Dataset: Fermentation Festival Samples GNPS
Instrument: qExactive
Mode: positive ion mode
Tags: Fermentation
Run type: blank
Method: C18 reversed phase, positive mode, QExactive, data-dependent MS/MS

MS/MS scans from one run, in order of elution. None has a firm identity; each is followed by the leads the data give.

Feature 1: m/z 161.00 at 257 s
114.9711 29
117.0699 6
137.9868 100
Reads as inorganic or metal-containing ion.

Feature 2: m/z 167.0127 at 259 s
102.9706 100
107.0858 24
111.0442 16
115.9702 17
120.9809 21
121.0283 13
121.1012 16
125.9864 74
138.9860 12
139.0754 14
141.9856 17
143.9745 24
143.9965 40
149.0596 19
Reads as metal adduct ion.

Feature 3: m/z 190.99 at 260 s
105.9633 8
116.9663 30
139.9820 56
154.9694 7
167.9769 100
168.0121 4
Reads as inorganic or metal-containing ion.

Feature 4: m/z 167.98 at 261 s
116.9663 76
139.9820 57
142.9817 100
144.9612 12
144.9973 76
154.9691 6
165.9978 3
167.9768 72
Reads as inorganic or metal-containing ion.

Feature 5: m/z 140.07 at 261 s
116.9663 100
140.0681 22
Reads as inorganic or metal-containing ion. This scan alone may not settle the call.

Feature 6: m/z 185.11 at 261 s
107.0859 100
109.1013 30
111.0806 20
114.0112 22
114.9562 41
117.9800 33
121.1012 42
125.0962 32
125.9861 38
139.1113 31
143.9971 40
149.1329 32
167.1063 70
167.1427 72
Reads as inorganic or metal-containing ion. This scan alone may not settle the call.

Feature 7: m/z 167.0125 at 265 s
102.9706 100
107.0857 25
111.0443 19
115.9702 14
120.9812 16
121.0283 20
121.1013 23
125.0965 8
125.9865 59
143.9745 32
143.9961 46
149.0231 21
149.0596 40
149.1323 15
Reads as metal adduct ion.

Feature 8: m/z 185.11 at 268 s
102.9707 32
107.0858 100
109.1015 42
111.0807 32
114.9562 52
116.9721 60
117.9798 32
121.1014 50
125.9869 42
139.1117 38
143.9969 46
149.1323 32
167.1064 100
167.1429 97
Reads as inorganic or metal-containing ion. This scan alone may not settle the call.

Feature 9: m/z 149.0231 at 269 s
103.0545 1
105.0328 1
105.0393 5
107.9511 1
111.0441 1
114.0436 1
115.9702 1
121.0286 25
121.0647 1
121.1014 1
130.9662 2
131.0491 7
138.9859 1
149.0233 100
No annotation.

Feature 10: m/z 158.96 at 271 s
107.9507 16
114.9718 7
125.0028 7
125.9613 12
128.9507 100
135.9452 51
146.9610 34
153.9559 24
Reads as inorganic or metal-containing ion.

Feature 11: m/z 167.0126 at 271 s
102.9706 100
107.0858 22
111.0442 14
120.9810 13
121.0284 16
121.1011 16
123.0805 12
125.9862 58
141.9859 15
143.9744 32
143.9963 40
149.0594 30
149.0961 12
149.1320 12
Reads as metal adduct ion.

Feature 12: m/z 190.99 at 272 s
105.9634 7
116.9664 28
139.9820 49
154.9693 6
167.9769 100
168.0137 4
Reads as inorganic or metal-containing ion.

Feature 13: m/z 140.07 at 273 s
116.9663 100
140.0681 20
Reads as inorganic or metal-containing ion. This scan alone may not settle the call.

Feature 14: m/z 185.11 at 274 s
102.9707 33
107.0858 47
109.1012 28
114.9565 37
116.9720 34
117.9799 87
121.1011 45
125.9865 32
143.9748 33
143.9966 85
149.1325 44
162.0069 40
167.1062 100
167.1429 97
Reads as inorganic or metal-containing ion. This scan alone may not settle the call.

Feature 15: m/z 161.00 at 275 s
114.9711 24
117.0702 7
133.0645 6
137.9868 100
Reads as inorganic or metal-containing ion.

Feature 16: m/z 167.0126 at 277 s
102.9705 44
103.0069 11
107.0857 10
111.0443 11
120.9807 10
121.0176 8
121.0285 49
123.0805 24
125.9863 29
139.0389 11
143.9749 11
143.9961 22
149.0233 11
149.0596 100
Unassigned.

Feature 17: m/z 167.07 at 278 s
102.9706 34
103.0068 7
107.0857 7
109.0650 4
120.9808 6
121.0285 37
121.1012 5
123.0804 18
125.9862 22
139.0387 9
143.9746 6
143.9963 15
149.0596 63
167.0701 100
Low-mass fragments fit 107.0857 C8H11+.

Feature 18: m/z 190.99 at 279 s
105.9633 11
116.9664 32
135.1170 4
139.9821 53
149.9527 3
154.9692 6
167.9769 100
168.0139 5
Reads as inorganic or metal-containing ion.

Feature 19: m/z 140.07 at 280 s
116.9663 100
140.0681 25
Reads as inorganic or metal-containing ion. This scan alone may not settle the call.

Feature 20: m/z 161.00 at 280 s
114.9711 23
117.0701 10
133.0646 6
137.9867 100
Reads as inorganic or metal-containing ion.

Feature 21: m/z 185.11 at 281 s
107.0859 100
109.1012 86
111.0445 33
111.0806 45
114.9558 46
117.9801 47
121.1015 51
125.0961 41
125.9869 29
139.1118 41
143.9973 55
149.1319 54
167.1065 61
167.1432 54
Reads as inorganic or metal-containing ion. This scan alone may not settle the call.

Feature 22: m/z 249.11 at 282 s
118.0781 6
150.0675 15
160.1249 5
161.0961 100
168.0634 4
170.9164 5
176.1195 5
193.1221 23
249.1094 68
Unassigned.

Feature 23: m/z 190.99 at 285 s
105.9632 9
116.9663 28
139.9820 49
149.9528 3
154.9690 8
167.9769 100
Reads as inorganic or metal-containing ion.

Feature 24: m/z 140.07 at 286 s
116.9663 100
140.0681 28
Reads as inorganic or metal-containing ion. This scan alone may not settle the call.

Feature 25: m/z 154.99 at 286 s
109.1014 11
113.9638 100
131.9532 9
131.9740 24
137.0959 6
Reads as inorganic or metal-containing ion.

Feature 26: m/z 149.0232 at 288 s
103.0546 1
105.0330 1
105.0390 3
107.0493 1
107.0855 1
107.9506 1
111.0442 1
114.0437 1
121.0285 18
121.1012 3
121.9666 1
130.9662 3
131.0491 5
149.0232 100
No annotation.

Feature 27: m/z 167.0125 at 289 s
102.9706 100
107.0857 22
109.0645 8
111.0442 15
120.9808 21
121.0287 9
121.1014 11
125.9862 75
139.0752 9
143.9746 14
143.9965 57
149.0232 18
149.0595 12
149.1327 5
Reads as metal adduct ion.

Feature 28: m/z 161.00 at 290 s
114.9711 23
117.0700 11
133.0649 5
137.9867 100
Reads as inorganic or metal-containing ion.

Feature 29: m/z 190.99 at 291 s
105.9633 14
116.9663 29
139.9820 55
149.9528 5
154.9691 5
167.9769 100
Reads as inorganic or metal-containing ion.
